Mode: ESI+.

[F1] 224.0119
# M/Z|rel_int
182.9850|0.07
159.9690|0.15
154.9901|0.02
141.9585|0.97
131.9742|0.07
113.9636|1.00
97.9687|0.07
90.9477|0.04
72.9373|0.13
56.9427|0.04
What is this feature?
Likely inorganic or metal-containing ion. Confidence 0.80. It comes off at 2.7 min.

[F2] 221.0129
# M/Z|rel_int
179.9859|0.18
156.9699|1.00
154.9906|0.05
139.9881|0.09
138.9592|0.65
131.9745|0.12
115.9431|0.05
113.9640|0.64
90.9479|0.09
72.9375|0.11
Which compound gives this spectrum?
Likely inorganic or metal-containing ion. Confidence 0.80. It comes off at 2.7 min.

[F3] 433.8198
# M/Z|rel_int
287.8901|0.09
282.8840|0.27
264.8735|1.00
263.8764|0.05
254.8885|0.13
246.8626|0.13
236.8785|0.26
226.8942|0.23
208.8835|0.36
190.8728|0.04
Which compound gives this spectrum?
Likely inorganic or metal-containing ion. Confidence 0.80. It comes off at 2.7 min.

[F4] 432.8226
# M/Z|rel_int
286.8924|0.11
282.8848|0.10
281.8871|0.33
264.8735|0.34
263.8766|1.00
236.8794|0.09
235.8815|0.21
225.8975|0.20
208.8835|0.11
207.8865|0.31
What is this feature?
Likely inorganic or metal-containing ion. Confidence 0.80. It comes off at 2.7 min.

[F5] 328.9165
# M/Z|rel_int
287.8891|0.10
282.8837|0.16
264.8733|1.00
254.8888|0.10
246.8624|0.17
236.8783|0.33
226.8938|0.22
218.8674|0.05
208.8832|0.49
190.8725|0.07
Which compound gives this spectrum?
Likely inorganic or metal-containing ion. Confidence 0.80. It comes off at 2.7 min.

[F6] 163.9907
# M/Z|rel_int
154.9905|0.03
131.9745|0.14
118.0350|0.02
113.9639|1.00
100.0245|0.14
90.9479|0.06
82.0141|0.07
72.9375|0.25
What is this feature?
Likely inorganic or metal-containing ion. Confidence 0.80. It comes off at 2.7 min.

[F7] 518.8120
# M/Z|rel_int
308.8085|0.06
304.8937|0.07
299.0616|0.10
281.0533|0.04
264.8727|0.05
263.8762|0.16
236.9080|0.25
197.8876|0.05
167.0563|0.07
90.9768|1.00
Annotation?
Likely inorganic or metal-containing ion. Confidence 0.65. It comes off at 2.7 min.

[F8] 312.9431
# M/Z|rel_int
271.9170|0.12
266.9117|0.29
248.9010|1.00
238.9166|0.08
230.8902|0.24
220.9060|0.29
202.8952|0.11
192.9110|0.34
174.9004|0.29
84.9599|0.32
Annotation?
Likely inorganic or metal-containing ion. Confidence 0.80. It comes off at 2.7 min.

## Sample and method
Instrument: Q Exactive
Method: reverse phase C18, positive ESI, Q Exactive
Run type: blank
Data set: Burger ingredients common human diet
Accession: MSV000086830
